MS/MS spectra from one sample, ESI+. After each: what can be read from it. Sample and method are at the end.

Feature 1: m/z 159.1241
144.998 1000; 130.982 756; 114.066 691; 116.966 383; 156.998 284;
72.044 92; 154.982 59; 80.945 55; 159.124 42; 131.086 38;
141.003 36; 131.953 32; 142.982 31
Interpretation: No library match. No confident formula. Mass differences fit C2H7N to 114.066. Fragments with one fitting formula: 114.066 C4H8N3O+, 72.044 C3H6NO+. RT = 144 s

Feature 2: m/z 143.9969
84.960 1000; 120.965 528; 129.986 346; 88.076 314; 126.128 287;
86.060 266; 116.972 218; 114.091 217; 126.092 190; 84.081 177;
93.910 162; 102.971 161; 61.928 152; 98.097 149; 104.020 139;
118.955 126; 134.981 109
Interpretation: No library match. No confident formula. RT = 154 s

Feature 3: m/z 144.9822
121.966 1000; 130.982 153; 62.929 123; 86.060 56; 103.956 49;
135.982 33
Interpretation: Likely inorganic or metal-containing ion. A better scan would help confirm this. RT = 151 s

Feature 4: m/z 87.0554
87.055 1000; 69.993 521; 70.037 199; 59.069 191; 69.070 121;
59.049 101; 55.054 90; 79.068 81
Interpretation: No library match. No confident formula. Fragments with one fitting formula: 59.049 C3H7O+. RT = 163 s

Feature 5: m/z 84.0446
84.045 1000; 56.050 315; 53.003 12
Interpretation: Likely formula C4H5NO ([M+H]+, ion C4H6NO+). A better scan would help confirm this. RT = 146 s.
Annotated peaks: 56.050 C3H6N+; 84.045 C4H6NO+ (precursor)

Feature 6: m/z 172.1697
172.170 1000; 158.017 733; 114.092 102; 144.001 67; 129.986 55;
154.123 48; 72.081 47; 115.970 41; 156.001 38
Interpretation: Tentative composition C10H22NO+. RT = 143 s

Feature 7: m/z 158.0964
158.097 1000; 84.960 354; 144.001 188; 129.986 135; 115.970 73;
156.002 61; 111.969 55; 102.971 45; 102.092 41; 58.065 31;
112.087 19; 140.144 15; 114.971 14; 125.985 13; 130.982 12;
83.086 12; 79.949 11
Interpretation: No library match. No confident formula. RT = 164 s

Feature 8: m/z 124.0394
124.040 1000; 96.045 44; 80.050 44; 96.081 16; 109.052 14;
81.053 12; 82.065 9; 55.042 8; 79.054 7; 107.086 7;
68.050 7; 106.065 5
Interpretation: Likely formula C6H5NO2 ([M+H]+, ion C6H6NO2+). RT = 149 s.
Annotated peaks: 68.050 C4H6N+; 80.050 C5H6N+; 96.045 C5H6NO+; 124.040 C6H6NO2+ (precursor)
Chance of each structure for C6H5NO2 [M+H]+: nicotinic acid, O=C(O)c1cccnc1: 0.43; Isonicotinic acid, O=C(O)c1ccncc1: 0.05; other: 0.52

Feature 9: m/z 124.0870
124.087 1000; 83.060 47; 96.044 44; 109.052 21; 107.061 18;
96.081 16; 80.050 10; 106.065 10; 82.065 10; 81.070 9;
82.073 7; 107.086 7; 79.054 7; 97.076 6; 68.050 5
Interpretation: Composition C6H10N3+; not identified further. RT = 139 s

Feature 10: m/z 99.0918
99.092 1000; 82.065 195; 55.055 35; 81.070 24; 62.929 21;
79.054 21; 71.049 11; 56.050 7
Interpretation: Likely formula C5H10N2 ([M+H]+, ion C5H11N2+). RT = 138 s.
Annotated peaks: 55.055 C4H7+; 82.065 C5H8N+; 99.092 C5H11N2+ (precursor)
Chance of each structure for C5H10N2 [M+H]+: 5-aminopentanenitrile, N#CCCCCN: 0.24; other: 0.76

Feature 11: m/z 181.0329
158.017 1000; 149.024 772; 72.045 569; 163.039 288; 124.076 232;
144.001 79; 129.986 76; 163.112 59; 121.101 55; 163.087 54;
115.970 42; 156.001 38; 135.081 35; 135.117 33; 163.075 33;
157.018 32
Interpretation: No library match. No confident formula. RT = 156 s

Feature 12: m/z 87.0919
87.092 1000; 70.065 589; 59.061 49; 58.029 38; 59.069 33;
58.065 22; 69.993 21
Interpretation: Tentatively Piperazine, C1CNCCN1 (C4H10N2, [M+H]+). RT = 152 s.
Annotated peaks: 59.061 C2H7N2+; 70.065 C4H8N+; 87.092 C4H11N2+ (precursor)
Chance of each structure for C4H10N2 [M+H]+: Piperazine, C1CNCCN1: 0.68; pyrrolidin-3-amine, NC1CCNC1: 0.04; other: 0.28

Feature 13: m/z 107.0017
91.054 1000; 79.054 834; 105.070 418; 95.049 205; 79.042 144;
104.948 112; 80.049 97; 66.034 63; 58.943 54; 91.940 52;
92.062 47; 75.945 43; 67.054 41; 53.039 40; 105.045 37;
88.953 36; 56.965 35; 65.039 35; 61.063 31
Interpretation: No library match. No confident formula. RT = 139 s

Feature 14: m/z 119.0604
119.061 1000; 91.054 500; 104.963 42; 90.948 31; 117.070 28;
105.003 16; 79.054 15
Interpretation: Likely formula C7H6N2 ([M+H]+, ion C7H7N2+). RT = 162 s

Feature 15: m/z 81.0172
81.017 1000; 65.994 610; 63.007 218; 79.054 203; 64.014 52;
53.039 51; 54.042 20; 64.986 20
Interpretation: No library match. No confident formula. Mass differences fit H2O to 63.007. RT = 156 s

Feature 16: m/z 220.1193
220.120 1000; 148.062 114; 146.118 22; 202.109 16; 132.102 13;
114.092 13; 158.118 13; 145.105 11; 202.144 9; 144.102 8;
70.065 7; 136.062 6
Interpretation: Tentatively Zeatin, CC(=CCNc1nc[nH]c2ncnc1-2)CO (C10H13N5O, [M+H]+). Class: Imidazopyrimidines. RT = 142 s.
Annotated peaks: 70.065 C4H8N+; 114.092 C6H12NO+; 136.062 C5H6N5+; 148.062 C6H6N5+; 202.109 C10H12N5+; 220.120 C10H14N5O+ (precursor)
Chance of each structure for C10H13N5O [M+H]+: Zeatin, CC(=CCNc1nc[nH]c2ncnc1-2)CO: 0.53; 3-ethyl-1-(7H-purin-6-yl)azetidin-3-ol, CCC1(O)CN(c2ncnc3nc[nH]c23)C1: 0.08; other: 0.39

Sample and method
Acquired on: Q Exactive HF
Method: LC-HRMS Q Exactive HF, positive mode
Material: river surface water
Extract: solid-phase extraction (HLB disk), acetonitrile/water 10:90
Setting: river, Luxembourg monitoring
Dataset: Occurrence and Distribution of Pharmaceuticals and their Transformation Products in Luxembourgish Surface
